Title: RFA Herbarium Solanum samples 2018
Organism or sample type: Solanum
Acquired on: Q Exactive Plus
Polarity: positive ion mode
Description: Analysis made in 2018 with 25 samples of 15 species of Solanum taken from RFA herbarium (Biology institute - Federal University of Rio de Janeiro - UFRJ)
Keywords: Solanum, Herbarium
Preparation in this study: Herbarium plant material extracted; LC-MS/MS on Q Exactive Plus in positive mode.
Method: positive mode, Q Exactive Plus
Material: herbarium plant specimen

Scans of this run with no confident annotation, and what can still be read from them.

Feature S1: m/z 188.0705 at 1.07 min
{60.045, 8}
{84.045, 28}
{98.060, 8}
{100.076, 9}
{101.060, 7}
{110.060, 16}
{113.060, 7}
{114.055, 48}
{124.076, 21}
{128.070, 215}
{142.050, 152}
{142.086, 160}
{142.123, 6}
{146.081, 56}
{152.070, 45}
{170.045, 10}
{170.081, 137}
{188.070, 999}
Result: Ion formula probably C11H10NO2+.

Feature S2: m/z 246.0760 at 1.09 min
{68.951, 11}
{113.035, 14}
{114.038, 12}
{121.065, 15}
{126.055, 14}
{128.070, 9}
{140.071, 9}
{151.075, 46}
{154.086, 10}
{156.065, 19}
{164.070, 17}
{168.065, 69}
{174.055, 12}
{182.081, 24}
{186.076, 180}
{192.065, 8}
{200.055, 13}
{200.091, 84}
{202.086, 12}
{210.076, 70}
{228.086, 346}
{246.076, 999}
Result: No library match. Formula: undetermined. Small ions: 168.065 C8H10NO3+.

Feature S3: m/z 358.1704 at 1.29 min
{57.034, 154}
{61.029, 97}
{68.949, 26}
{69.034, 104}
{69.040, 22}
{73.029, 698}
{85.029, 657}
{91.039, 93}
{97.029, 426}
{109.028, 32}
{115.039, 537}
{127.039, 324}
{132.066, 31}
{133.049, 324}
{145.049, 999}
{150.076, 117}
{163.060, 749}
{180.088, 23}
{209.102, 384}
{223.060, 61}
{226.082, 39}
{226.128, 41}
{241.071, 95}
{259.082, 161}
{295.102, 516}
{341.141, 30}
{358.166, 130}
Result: Tentatively Gaultherioside, CCOC1OC(COC2OCC(O)C(O)C2O)C(O)C(O)C1O or a related isomer (C13H24O10, [M+NH4]+). Class: Organooxygen compounds. (p = 0.55).
Possible structures for C13H24O10 [M+NH4]+ (probability): Gaultherioside, CCOC1OC(COC2OCC(O)C(O)C2O)C(O)C(O)C1O 0.55; CCOC1OCC(O)C(O)C1OC1OC(CO)C(O)C(O)C1O 0.04; not listed 0.41
Assigned peaks: 57.034 C3H5O+; 61.029 C2H5O2+; 69.034 C4H5O+; 73.029 C3H5O2+; 85.029 C4H5O2+; 91.039 C3H7O3+; 97.029 C5H5O2+; 115.039 C5H7O3+; 127.039 C6H7O3+; 133.049 C5H9O4+; 145.049 C6H9O4+; 150.076 C5H12NO4+; 163.060 C6H11O5+; 209.102 C8H17O6+; 226.128 C8H20NO6+; 241.071 C11H13O6+; 259.082 C11H15O7+ loss of C2H13NO3; 295.102 C11H19O9+ loss of C2H9NO

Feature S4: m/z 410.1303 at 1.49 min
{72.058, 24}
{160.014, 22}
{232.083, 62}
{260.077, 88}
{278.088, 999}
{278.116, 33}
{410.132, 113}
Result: Ion formula probably C16H20N5O8+. Class: Purine nucleosides. (p = 0.63).
Assigned peaks: 232.083 C10H10N5O2+; 278.088 C11H12N5O4+; 410.132 precursor

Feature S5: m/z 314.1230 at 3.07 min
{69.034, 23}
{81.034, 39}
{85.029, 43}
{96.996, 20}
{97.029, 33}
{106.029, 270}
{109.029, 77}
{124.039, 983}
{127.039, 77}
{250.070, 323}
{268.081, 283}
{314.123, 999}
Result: C14H20NO7+; most likely C14H19NO7 as [M+H]+. No structure assigned. (p = 0.89).
Possible structures for C14H19NO7 [M+H]+ (probability): CCOC1OC(COC(=O)c2cccnc2)C(O)C(O)C1O (in silico) 0.17; not listed 0.83
Assigned peaks: 85.029 C4H5O2+; 106.029 C6H4NO+; 109.029 C6H5O2+; 124.039 C6H6NO2+; 127.039 C6H7O3+; 250.070 C12H12NO5+ loss of C2H8O2; 314.123 precursor

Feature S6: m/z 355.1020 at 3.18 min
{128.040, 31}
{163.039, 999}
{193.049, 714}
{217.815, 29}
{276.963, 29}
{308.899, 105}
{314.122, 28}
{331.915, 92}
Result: C16H19O9+; most likely C16H18O9 as [M+H]+. No structure assigned. (p = 0.72).
Possible structures for C16H18O9 [M+H]+ (probability): Chlorogenic Acid, O=C(C=Cc1ccc(O)c(O)c1)OC1CC(O)(C(=O)O)CC(O)C1O 0.30; not listed 0.70
Assigned peaks: 163.039 C9H7O3+; 193.049 C10H9O4+

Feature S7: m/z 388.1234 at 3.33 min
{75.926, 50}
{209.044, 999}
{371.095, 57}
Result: Tentatively fraxin, COc1cc2ccc(=O)oc2c(OC2OC(CO)C(O)C(O)C2O)c1O or a related isomer (C16H18O10, [M+NH4]+). (p = 0.52).
Possible structures for C16H18O10 [M+NH4]+ (probability): fraxin, COc1cc2ccc(=O)oc2c(OC2OC(CO)C(O)C(O)C2O)c1O 0.34; not listed 0.66
Assigned peaks: 209.044 C10H9O5+

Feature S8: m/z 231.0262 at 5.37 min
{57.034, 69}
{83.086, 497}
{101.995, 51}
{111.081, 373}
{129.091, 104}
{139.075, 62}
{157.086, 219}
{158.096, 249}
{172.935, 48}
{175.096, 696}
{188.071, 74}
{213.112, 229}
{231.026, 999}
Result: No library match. Formula: undetermined.
